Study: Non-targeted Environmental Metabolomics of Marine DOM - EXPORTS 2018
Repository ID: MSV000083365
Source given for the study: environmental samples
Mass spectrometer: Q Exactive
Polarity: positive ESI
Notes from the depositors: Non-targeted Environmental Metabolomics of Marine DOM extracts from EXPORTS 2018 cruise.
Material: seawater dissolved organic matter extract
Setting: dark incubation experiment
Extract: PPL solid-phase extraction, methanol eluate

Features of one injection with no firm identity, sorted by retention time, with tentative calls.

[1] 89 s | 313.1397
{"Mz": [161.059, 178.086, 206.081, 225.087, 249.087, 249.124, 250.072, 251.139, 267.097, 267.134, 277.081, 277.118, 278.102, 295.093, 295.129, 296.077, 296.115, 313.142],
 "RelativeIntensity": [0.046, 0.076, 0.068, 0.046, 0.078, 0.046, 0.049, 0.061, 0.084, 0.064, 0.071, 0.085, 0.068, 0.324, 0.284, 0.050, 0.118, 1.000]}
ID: Precursor loses H2O to 295.129, H2O + NH3 to 278.102, 2 H2O to 277.118, C2H6O to 267.097. Formula: undetermined. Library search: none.

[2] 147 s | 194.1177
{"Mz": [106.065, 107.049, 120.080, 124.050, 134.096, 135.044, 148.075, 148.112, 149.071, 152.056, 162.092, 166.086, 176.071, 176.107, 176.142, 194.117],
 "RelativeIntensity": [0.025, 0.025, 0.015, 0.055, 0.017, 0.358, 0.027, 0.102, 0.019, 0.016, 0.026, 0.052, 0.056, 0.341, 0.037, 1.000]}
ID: Ion C11H16NO2+, likely [M+H]+ of C11H15NO2; structure open.
Peak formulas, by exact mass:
- m/z 106.065 C7H8N+
- m/z 107.049 C7H7O+
- m/z 120.080 C8H10N+
- m/z 134.096 C9H12N+
- m/z 135.044 C8H7O2+
- m/z 148.075 C9H10NO+
- m/z 148.112 C10H14N+
- m/z 162.092 C10H12NO+
- m/z 166.086 C9H12NO2+
- m/z 176.107 C11H14NO+
- m/z 194.117 C11H16NO2+ (precursor)
Possible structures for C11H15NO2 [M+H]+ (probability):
- 2-phenyl-2-(propylamino)acetic acid, CCCNC(C(=O)O)c1ccccc1 (0.13)
- 2-phenyl-2-(trimethylazaniumyl)acetate, C[N+](C)(C)C(C(=O)[O-])c1ccccc1 (0.07)
- other (0.80)

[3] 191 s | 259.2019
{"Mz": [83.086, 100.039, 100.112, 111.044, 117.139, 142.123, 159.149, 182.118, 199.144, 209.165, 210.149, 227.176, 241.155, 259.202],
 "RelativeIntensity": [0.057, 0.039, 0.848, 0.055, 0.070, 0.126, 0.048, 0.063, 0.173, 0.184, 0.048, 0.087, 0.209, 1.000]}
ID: [M+H]+ of C13H26N2O3; a weak lead is 7-(6-aminohexylamino)-7-oxoheptanoic acid, NCCCCCCNC(=O)CCCCCC(=O)O or something close to it. Class: Fatty Acyls.
Peak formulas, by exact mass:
- m/z 83.086 C6H11+
- m/z 100.039 C4H6NO2+
- m/z 100.112 C6H14N+
- m/z 111.044 C6H7O2+
- m/z 117.139 C6H17N2+
- m/z 142.123 C8H16NO+
- m/z 159.149 C8H19N2O+
- m/z 182.118 C10H16NO2+
- m/z 199.144 C10H19N2O2+
- m/z 209.165 C12H21N2O+
- m/z 210.149 C12H20NO2+
- m/z 227.176 C12H23N2O2+
- m/z 259.202 C13H27N2O3+ (precursor)
Possible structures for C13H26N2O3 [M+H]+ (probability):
- 7-(6-aminohexylamino)-7-oxoheptanoic acid, NCCCCCCNC(=O)CCCCCC(=O)O (0.35)
- methyl 6-(6-aminohexylamino)-6-oxohexanoate, COC(=O)CCCCC(=O)NCCCCCCN (0.04)
- other (0.61)

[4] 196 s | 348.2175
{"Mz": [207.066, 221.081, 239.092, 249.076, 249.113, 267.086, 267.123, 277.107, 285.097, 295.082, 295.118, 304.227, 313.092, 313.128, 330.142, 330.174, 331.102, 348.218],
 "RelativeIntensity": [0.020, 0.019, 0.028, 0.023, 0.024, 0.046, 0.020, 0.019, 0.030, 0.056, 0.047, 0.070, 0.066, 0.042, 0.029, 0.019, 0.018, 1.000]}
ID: Ion formula probably C20H30NO4+.

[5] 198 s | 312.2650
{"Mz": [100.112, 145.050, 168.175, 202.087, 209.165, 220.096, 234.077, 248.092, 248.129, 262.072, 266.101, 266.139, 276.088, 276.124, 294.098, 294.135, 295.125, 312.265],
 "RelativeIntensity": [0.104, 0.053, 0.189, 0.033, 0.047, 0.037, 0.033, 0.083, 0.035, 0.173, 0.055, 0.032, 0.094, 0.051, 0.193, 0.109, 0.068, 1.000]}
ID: Composition C17H34N3O2+; not identified further. A better scan would help confirm this.

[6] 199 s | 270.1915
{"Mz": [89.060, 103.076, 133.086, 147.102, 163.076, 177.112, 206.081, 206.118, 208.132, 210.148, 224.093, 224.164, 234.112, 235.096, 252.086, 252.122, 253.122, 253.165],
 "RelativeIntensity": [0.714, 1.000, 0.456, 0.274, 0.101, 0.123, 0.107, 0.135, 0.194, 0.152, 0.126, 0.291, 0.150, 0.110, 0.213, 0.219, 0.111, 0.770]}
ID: [M+NH4]+ of C11H24O6; best candidate, uncertain: 2,5,8,11,14-Pentaoxahexadecan-16-ol, COCCOCCOCCOCCOCCO.
Peak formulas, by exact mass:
- m/z 89.060 C4H9O2+
- m/z 103.076 C5H11O2+
- m/z 133.086 C6H13O3+
- m/z 147.102 C7H15O3+
- m/z 177.112 C8H17O4+
- m/z 253.165 C11H25O6+
Possible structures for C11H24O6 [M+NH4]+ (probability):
- 2,5,8,11,14-Pentaoxahexadecan-16-ol, COCCOCCOCCOCCOCCO (0.64)
- other (0.36)

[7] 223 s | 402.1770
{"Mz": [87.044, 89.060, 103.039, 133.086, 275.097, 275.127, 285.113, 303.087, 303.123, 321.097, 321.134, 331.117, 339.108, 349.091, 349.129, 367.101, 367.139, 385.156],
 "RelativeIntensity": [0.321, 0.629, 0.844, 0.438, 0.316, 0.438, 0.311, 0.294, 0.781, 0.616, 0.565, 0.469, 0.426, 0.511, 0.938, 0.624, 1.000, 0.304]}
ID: Likely metal adduct ion.

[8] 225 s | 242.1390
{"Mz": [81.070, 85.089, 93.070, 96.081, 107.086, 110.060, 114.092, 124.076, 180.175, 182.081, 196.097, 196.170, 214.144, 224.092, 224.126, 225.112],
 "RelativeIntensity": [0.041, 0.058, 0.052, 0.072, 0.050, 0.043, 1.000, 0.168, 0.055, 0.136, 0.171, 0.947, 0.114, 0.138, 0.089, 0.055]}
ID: Ion formula probably C12H20NO4+.
Peak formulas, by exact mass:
- m/z 81.070 C6H9+
- m/z 93.070 C7H9+
- m/z 96.081 C6H10N+
- m/z 107.086 C8H11+
- m/z 110.060 C6H8NO+
- m/z 114.092 C6H12NO+
- m/z 124.076 C7H10NO+
- m/z 182.081 C9H12NO3+
- m/z 196.097 C10H14NO3+
- m/z 214.144 C11H20NO3+
- m/z 225.112 C12H17O4+

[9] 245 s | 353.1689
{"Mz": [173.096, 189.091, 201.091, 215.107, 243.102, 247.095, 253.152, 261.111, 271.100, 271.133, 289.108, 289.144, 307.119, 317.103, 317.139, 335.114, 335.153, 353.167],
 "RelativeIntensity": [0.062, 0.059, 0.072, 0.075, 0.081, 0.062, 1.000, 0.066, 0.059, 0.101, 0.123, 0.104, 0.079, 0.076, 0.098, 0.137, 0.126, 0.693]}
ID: Ion formula probably C15H26N2NaO6+.
Peak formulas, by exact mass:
- m/z 173.096 C12H13O+
- m/z 189.091 C12H13O2+
- m/z 201.091 C13H13O2+
- m/z 215.107 C14H15O2+
- m/z 247.095 C12H16NaO4+
- m/z 253.152 C11H22N2NaO3+
- m/z 261.111 C15H17O4+
- m/z 353.167 C15H26N2NaO6+ (precursor)

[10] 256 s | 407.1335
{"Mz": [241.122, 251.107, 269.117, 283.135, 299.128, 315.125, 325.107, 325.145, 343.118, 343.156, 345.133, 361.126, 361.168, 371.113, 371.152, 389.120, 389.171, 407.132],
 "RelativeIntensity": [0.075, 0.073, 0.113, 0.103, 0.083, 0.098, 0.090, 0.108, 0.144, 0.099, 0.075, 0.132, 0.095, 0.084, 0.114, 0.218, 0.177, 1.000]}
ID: Ion formula probably C20H23O9+. Another ion of the same compound would help confirm this.
Peak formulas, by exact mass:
- m/z 241.122 C16H17O2+
- m/z 251.107 C17H15O2+
- m/z 269.117 C17H17O3+
- m/z 299.128 C18H19O4+
- m/z 325.107 C19H17O5+
- m/z 343.118 C19H19O6+
- m/z 345.133 C19H21O6+
- m/z 371.113 C20H19O7+
- m/z 407.132 C20H23O9+ (precursor)

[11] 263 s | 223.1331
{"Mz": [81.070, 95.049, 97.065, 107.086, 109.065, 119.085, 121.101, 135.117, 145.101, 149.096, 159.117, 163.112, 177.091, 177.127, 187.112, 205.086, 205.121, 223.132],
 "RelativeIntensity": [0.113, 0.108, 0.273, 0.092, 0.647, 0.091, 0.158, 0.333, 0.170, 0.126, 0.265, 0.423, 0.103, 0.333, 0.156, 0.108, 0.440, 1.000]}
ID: Precursor loses 2 H2O to 187.112, CH2O2 to 177.127, C2H4O2 to 163.112, CH2O2 + H2O to 159.117. Small ions: 163.112 C11H15O+, 159.117 C12H15+, 149.096 C10H13O+, 145.101 C11H13+, 135.117 C10H15+, 121.101 C9H13+, 119.085 C9H11+, 109.065 C7H9O+, 107.086 C8H11+, 97.065 C6H9O+, 95.049 C6H7O+, 81.070 C6H9+. Formula: undetermined. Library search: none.

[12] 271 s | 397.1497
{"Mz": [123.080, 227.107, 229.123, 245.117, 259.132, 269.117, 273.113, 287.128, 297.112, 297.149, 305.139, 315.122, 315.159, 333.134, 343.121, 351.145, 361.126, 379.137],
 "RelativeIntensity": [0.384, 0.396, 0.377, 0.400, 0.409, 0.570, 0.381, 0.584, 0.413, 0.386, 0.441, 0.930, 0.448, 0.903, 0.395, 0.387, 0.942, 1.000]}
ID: Ion C19H25O9+, likely [M+H]+ of C19H24O9; structure open.
Peak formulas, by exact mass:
- m/z 227.107 C15H15O2+
- m/z 229.123 C15H17O2+
- m/z 245.117 C15H17O3+
- m/z 259.132 C16H19O3+
- m/z 269.117 C17H17O3+
- m/z 273.113 C16H17O4+
- m/z 287.128 C17H19O4+
- m/z 297.112 C18H17O4+
- m/z 305.139 C17H21O5+
- m/z 315.122 C18H19O5+
- m/z 333.134 C18H21O6+
- m/z 351.145 C18H23O7+

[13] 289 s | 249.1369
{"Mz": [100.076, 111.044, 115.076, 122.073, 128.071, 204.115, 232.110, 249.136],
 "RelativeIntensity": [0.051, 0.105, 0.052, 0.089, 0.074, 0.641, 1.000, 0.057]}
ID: Ion C11H22ClN2O2+, likely [M+H]+ of C11H21ClN2O2; structure open. Class: Fatty Acyls.
Peak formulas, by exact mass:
- m/z 100.076 C5H10NO+
- m/z 111.044 C6H7O2+
- m/z 115.076 C6H11O2+
- m/z 122.073 C5H13ClN+
- m/z 128.071 C6H10NO2+
- m/z 204.115 C10H19ClNO+
- m/z 232.110 C11H19ClNO2+
- m/z 249.136 C11H22ClN2O2+ (precursor)
Possible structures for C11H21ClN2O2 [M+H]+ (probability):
- NC(=O)CCCCC(=O)NCCCCCCl (in silico) (0.21)
- other (0.79)

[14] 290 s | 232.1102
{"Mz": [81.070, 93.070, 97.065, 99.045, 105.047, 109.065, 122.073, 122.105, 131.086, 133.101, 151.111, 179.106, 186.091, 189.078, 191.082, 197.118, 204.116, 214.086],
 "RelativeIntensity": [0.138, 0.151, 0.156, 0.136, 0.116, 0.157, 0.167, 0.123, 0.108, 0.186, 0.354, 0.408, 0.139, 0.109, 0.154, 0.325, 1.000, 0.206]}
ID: Ion C11H19ClNO2+, likely [M+H-H2O]+ of C11H20ClNO3; structure open. A better scan would help confirm this.
Peak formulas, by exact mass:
- m/z 81.070 C6H9+
- m/z 93.070 C7H9+
- m/z 97.065 C6H9O+
- m/z 99.045 C5H7O2+
- m/z 105.047 C5H10Cl+
- m/z 109.065 C7H9O+
- m/z 122.073 C5H13ClN+
- m/z 131.086 C10H11+
- m/z 133.101 C10H13+
- m/z 151.111 C10H15O+
- m/z 204.116 C10H19ClNO+
Possible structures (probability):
- O=C(O)CCCCC(=O)NCCCCCCl as [M+H-H2O]+ (in silico) (0.12)
- 1-(5-chloropentyl)azepane-2,7-dione, O=C1CCCCC(=O)N1CCCCCCl as [M+H]+ (0.04)
- other (0.84)

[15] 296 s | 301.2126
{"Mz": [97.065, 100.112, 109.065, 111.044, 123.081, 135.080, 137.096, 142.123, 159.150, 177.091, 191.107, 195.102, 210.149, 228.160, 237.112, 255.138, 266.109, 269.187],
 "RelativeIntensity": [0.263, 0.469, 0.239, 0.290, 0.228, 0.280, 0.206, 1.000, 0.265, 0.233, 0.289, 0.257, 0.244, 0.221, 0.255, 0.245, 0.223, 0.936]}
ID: Ion C15H29N2O4+, likely [M+H]+ of C15H28N2O4; structure open.
Peak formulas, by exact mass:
- m/z 97.065 C6H9O+
- m/z 100.112 C6H14N+
- m/z 109.065 C7H9O+
- m/z 111.044 C6H7O2+
- m/z 135.080 C9H11O+
- m/z 137.096 C9H13O+
- m/z 142.123 C8H16NO+
- m/z 159.150 C8H19N2O+
- m/z 191.107 C12H15O2+
- m/z 210.149 C12H20NO2+
- m/z 228.160 C12H22NO3+
- m/z 269.187 C14H25N2O3+

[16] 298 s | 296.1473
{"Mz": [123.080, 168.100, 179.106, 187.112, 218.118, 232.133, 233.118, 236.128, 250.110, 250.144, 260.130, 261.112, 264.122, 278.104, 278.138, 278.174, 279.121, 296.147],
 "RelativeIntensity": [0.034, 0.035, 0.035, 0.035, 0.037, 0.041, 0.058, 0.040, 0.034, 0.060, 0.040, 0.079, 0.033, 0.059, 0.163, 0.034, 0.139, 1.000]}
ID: Composition C13H23NNaO5+; not identified further. Class: Fatty Acyls. Another ion of the same compound would help confirm this.
Peak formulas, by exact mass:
- m/z 168.100 C7H15NNaO2+
- m/z 179.106 C11H15O2+
- m/z 218.118 C13H16NO2+
- m/z 236.128 C13H18NO3+
- m/z 264.122 C12H19NNaO4+
- m/z 279.121 C13H20NaO5+
- m/z 296.147 C13H23NNaO5+ (precursor)

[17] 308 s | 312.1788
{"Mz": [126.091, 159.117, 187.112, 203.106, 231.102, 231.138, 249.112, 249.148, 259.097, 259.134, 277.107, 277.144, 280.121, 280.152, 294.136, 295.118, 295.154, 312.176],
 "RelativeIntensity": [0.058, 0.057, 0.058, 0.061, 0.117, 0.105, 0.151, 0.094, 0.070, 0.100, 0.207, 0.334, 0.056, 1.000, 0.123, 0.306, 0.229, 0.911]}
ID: Precursor loses CH4O to 280.152. Small ions: 159.117 C12H15+, 126.091 C7H12NO+. Formula: undetermined. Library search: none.

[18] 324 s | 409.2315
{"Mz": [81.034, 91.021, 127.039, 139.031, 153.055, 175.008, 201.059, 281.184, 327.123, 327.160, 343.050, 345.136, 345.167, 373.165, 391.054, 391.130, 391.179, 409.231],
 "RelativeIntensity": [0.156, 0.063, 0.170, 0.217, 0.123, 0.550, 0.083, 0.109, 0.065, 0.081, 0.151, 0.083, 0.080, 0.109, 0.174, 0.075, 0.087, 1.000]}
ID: Composition C19H34N2NaO6+; not identified further. Another ion of the same compound would help confirm this.

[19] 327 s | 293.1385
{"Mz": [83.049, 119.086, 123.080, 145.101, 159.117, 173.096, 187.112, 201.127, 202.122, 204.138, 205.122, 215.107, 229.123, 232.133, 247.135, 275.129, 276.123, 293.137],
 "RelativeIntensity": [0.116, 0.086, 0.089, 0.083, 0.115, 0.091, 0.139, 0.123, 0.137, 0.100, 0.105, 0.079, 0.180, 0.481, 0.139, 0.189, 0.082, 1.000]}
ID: Composition C16H21O5+; not identified further.
Peak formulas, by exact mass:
- m/z 83.049 C5H7O+
- m/z 119.086 C9H11+
- m/z 145.101 C11H13+
- m/z 159.117 C12H15+
- m/z 173.096 C12H13O+
- m/z 187.112 C13H15O+
- m/z 201.127 C14H17O+
- m/z 205.122 C13H17O2+
- m/z 215.107 C14H15O2+
- m/z 229.123 C15H17O2+
- m/z 293.137 C16H21O5+ (precursor)

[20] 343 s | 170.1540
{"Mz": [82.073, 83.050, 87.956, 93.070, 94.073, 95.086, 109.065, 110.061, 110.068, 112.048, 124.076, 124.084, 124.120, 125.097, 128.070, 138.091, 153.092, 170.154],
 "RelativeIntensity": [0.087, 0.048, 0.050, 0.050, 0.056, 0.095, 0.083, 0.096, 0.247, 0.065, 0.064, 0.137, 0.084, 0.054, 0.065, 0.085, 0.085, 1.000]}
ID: Ion formula probably C10H20NO+. May be an in-source fragment.

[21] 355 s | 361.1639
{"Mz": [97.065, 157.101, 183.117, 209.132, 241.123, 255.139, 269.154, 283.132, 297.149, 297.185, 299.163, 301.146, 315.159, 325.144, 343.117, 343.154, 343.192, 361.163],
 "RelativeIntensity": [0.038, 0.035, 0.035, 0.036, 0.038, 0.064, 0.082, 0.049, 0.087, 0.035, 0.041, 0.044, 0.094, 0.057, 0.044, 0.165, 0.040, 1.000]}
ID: Ion C20H25O6+, likely [M+H]+ of C20H24O6; structure open.
Peak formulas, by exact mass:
- m/z 97.065 C6H9O+
- m/z 157.101 C12H13+
- m/z 183.117 C14H15+
- m/z 209.132 C16H17+
- m/z 241.123 C16H17O2+
- m/z 255.139 C17H19O2+
- m/z 269.154 C18H21O2+
- m/z 283.132 C18H19O3+
- m/z 297.149 C19H21O3+
- m/z 315.159 C19H23O4+
- m/z 325.144 C20H21O4+
- m/z 343.154 C20H23O5+
- m/z 361.163 C20H25O6+ (precursor)

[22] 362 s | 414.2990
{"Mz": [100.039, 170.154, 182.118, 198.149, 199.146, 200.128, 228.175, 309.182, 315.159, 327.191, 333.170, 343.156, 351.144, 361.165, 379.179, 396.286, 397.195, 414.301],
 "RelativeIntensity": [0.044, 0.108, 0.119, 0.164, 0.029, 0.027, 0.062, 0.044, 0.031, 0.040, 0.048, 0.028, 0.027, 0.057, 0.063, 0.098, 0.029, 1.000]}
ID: Small ions: 170.154 C10H20NO+, 100.039 C4H6NO2+. Candidate ion formulas, none certain: C19H45NO6P+ (score 0.22, explains 36%). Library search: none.

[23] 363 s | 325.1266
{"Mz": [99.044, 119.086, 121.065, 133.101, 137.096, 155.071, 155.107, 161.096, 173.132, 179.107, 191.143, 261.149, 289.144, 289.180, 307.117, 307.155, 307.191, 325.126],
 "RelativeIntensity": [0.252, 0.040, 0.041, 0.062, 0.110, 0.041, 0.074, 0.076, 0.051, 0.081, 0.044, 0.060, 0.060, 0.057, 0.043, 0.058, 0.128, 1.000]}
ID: Ion formula probably C14H22NaO7+. Another ion of the same compound would help confirm this.
Peak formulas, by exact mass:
- m/z 99.044 C5H7O2+
- m/z 119.086 C9H11+
- m/z 121.065 C8H9O+
- m/z 133.101 C10H13+
- m/z 137.096 C9H13O+
- m/z 155.071 C8H11O3+
- m/z 155.107 C9H15O2+
- m/z 161.096 C11H13O+
- m/z 173.132 C13H17+
- m/z 179.107 C11H15O2+
- m/z 325.126 C14H22NaO7+ (precursor)

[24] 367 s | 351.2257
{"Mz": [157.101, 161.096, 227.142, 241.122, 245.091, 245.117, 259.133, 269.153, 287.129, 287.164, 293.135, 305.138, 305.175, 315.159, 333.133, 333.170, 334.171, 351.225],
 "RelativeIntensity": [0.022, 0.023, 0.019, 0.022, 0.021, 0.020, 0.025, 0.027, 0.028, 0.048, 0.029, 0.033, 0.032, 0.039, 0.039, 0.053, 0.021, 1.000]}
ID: Composition C17H32N2NaO4+; not identified further. Another ion of the same compound would help confirm this.

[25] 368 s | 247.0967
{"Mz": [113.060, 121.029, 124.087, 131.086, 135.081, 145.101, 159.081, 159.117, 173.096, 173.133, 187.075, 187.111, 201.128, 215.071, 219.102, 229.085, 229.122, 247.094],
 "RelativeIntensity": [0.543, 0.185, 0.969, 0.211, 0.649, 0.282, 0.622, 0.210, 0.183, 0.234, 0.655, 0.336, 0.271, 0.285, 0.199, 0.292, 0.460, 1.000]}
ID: Precursor loses CO to 219.102, CH4O to 215.071, C2H4O2 to 187.075, C2H2O3 to 173.096. Small ions: 173.096 C12H13O+, 159.117 C12H15+, 145.101 C11H13+, 135.081 C9H11O+, 131.086 C10H11+, 124.087 C6H10N3+, 113.060 C6H9O2+. Formula: undetermined. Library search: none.
